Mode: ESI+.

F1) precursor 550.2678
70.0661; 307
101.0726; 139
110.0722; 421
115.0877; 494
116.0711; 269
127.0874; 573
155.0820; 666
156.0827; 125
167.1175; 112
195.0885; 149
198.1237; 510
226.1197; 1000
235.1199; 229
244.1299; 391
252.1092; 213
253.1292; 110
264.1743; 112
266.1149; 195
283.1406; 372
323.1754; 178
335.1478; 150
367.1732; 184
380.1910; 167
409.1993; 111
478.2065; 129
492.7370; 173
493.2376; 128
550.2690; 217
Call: By mass alone: 116.0711 C5H10NO2+, 115.0877 C5H11N2O+, 101.0726 C4H9N2O+, 70.0661 C4H8N+. Commonly read as 70.0661 (proline immonium), though other structures fit. Retention 2.4 min.

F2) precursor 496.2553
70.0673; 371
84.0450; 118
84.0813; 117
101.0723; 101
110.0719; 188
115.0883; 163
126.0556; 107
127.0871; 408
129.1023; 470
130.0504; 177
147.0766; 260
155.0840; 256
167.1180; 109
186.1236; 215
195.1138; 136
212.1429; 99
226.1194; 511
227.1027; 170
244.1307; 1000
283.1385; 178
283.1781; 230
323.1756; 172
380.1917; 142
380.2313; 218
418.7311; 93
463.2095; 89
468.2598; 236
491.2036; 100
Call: Neutral losses: CO to 468.2598. By mass alone: 147.0766 C5H11N2O3+, 130.0504 C5H8NO3+, 115.0883 C5H11N2O+, 101.0723 C4H9N2O+, 84.0813 C5H10N+, 84.0450 C4H6NO+. Retention 2.4 min.

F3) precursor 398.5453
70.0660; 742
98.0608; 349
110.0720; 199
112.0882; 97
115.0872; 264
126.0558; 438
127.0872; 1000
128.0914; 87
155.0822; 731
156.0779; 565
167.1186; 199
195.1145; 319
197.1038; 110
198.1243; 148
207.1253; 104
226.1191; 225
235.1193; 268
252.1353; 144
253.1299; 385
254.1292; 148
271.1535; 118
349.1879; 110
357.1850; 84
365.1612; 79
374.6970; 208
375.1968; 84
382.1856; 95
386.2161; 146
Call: By mass alone: 115.0872 C5H11N2O+, 70.0660 C4H8N+. Commonly read as 70.0660 (proline immonium), though other structures fit. Retention 2.5 min.

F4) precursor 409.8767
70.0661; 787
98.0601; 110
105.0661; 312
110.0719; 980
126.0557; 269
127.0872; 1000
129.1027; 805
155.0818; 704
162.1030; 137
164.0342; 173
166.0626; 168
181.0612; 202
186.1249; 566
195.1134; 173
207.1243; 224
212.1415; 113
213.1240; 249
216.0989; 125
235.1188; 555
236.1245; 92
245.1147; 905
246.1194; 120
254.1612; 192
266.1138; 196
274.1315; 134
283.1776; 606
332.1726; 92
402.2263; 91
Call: By mass alone: 70.0661 C4H8N+. Commonly read as 70.0661 (proline immonium), though other structures fit. Retention 2.5 min.

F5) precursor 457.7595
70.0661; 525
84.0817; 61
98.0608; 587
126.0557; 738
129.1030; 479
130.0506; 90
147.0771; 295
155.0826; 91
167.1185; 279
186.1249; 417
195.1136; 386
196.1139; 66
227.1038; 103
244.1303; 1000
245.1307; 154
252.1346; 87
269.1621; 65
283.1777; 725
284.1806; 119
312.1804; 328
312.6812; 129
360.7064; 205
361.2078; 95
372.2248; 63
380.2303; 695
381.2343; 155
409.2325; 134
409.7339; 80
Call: By mass alone: 130.0506 C5H8NO3+, 84.0817 C5H10N+, 70.0661 C4H8N+. Commonly read as 70.0661 (proline immonium), though other structures fit. Retention 2.5 min.

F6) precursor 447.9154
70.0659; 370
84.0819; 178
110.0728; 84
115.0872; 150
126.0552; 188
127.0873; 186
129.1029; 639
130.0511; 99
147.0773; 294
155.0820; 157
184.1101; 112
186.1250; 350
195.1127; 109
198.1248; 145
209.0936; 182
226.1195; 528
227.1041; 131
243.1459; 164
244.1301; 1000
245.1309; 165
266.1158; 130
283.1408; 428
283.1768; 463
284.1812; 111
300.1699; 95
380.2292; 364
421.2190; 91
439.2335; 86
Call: By mass alone: 130.0511 C5H8NO3+, 115.0872 C5H11N2O+, 84.0819 C5H10N+, 70.0659 C4H8N+. Commonly read as 84.0819 (lysine or pipecolate immonium), 70.0659 (proline immonium), though other structures fit. Retention 2.5 min.

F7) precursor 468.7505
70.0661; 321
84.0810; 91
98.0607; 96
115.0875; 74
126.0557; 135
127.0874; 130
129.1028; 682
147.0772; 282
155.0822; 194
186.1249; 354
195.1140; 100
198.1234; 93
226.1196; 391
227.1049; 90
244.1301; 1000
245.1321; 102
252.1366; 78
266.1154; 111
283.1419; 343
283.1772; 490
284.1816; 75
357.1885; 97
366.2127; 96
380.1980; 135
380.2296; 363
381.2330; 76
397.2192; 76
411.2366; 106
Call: By mass alone: 115.0875 C5H11N2O+, 84.0810 C5H10N+, 70.0661 C4H8N+. Commonly read as 70.0661 (proline immonium), though other structures fit. Retention 2.5 min.

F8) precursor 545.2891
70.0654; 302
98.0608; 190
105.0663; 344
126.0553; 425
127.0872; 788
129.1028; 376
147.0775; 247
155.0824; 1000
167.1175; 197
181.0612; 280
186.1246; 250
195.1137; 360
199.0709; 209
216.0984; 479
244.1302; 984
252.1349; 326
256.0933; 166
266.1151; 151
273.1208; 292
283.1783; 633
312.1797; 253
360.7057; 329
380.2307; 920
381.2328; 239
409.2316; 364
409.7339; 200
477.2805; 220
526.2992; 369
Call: By mass alone: 70.0654 C4H8N+. Commonly read as 70.0654 (proline immonium), though other structures fit. Retention 2.5 min.

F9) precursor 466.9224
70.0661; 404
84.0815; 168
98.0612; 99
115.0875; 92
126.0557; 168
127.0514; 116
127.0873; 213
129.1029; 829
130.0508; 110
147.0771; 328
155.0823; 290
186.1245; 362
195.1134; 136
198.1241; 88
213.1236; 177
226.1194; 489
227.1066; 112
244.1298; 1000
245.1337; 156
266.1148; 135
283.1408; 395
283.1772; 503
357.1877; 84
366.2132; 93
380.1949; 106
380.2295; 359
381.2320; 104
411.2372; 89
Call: By mass alone: 130.0508 C5H8NO3+, 115.0875 C5H11N2O+, 84.0815 C5H10N+, 70.0661 C4H8N+. Commonly read as 84.0815 (lysine or pipecolate immonium), 70.0661 (proline immonium), though other structures fit. Retention 2.5 min.

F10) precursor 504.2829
70.0661; 92 "C4H8N+"
98.0606; 138 "C5H8NO+"
116.0714; 68 "C5H10NO2+"
126.0555; 373 "C6H8NO2+"
127.0594; 31
127.0876; 54 "C6H11N2O+"
129.1030; 49 "C6H13N2O+"
147.0771; 27
155.0819; 52 "C7H11N2O2+"
167.1185; 143 "C9H15N2O+"
186.1244; 20
195.1137; 394 "C10H15N2O2+"
196.1161; 50
207.0889; 21
213.1242; 1000 "C10H17N2O3+"
214.1271; 126
226.1187; 23
244.1296; 46 "C10H18N3O4+"
283.1778; 30
292.1646; 23
310.1767; 806 "C15H24N3O4+"
311.1799; 155
312.1818; 25
380.2303; 32
407.2294; 478 "C20H31N4O5+ (loss of C5H7NO)"
408.2335; 127
409.2329; 22
504.2819; 271 "precursor"
Call: Likely O=C(O)C1CCCN1C(=O)C1CCCN1C(=O)C1CCCN1C(=O)C1CCCN1C(=O)C1CCCN1 or a close isomer (C25H37N5O6, [M+H]+). Retention 2.5 min.
Chance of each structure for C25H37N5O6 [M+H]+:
  O=C(O)C1CCCN1C(=O)C1CCCN1C(=O)C1CCCN1C(=O)C1CCCN1C(=O)C1CCCN1, p=0.77
  other, p=0.23

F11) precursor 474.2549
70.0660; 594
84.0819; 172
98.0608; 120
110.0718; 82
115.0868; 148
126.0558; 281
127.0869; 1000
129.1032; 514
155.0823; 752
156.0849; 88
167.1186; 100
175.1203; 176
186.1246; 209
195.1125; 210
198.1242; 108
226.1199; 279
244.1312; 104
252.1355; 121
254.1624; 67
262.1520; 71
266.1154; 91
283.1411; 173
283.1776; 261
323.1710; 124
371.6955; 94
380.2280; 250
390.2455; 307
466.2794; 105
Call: By mass alone: 115.0868 C5H11N2O+, 84.0819 C5H10N+, 70.0660 C4H8N+. Commonly read as 84.0819 (lysine or pipecolate immonium), 70.0660 (proline immonium), though other structures fit. Retention 2.5 min.

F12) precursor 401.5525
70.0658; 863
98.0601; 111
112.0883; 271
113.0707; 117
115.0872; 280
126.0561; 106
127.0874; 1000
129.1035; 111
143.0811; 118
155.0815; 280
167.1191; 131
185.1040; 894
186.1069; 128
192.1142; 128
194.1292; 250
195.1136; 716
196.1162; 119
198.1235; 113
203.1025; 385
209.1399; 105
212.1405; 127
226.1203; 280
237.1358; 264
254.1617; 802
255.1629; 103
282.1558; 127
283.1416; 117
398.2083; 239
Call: By mass alone: 115.0872 C5H11N2O+, 70.0658 C4H8N+. Commonly read as 70.0658 (proline immonium), though other structures fit. Retention 2.5 min.

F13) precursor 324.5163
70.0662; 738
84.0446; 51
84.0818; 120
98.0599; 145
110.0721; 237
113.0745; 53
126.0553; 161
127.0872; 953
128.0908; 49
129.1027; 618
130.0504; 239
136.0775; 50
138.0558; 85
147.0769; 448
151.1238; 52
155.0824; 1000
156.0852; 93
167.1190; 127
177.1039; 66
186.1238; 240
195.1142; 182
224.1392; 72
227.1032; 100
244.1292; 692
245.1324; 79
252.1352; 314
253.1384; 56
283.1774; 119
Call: By mass alone: 84.0818 C5H10N+, 84.0446 C4H6NO+, 70.0662 C4H8N+. Commonly read as 70.0662 (proline immonium), though other structures fit. Retention 2.5 min.

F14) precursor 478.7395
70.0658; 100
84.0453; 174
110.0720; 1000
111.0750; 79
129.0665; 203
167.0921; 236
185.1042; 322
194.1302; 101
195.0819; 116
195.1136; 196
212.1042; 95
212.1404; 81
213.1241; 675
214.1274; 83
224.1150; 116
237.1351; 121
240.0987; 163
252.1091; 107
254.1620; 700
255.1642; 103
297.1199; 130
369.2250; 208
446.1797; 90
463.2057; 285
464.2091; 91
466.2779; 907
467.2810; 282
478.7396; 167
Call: By mass alone: 84.0453 C4H6NO+, 70.0658 C4H8N+. Commonly read as 84.0453 (glutamate or glutamine fragment), though other structures fit. Retention 2.6 min.

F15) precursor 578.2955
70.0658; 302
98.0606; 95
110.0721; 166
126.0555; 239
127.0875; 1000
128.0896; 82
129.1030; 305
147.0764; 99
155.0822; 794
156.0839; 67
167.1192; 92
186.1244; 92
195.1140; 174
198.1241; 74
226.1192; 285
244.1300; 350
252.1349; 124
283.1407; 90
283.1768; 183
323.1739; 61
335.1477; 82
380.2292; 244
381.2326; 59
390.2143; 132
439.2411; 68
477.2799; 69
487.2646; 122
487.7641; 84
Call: By mass alone: 147.0764 C5H11N2O3+, 70.0658 C4H8N+. Commonly read as 70.0658 (proline immonium), though other structures fit. Retention 2.6 min.

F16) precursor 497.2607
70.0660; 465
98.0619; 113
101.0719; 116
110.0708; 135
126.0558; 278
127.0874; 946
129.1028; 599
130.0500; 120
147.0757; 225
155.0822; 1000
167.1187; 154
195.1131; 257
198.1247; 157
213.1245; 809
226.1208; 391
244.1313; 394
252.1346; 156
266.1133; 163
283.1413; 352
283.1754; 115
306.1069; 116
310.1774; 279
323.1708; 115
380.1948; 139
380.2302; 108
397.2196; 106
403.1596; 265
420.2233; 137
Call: By mass alone: 101.0719 C4H9N2O+, 98.0619 C5H8NO+, 70.0660 C4H8N+. Commonly read as 70.0660 (proline immonium), though other structures fit. Retention 2.6 min.

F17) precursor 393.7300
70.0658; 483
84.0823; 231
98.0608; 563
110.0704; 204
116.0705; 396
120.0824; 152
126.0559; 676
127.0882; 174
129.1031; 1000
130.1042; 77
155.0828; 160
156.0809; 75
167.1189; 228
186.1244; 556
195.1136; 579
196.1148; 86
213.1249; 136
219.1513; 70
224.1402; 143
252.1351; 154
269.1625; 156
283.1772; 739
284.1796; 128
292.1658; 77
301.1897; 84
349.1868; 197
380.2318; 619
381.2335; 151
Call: By mass alone: 127.0882 C6H11N2O+, 120.0824 C8H10N+, 116.0705 C5H10NO2+, 84.0823 C5H10N+, 70.0658 C4H8N+. Commonly read as 120.0824 (phenylalanine immonium), 84.0823 (lysine or pipecolate immonium), 70.0658 (proline immonium), though other structures fit. Retention 2.6 min.

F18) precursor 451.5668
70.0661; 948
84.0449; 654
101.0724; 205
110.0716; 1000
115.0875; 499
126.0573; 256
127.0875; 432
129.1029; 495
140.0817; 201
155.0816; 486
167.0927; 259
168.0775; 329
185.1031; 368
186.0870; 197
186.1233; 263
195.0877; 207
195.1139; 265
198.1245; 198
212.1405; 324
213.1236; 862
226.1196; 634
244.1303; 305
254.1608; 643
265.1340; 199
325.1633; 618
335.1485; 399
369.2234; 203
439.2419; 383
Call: By mass alone: 115.0875 C5H11N2O+, 101.0724 C4H9N2O+, 84.0449 C4H6NO+, 70.0661 C4H8N+. Commonly read as 84.0449 (glutamate or glutamine fragment), 70.0661 (proline immonium), though other structures fit. Retention 2.6 min.

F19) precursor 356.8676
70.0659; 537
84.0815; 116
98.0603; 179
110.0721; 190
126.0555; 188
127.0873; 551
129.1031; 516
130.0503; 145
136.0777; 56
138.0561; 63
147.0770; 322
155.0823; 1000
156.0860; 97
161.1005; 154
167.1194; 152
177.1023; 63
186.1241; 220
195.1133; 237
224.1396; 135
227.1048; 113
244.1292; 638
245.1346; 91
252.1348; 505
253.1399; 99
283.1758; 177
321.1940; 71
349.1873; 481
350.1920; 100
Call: By mass alone: 136.0777 C8H10NO+, 130.0503 C5H8NO3+, 84.0815 C5H10N+, 70.0659 C4H8N+. Commonly read as 70.0659 (proline immonium), though other structures fit. Retention 2.6 min.

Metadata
Species: Homo sapiens
Instrument: maXis
Extract: methanol
Material: saliva
Time: time point 2
Treatment: after tooth brushing
Study: SEED - Saliva Metabolomics
Tags: SEED, Saliva
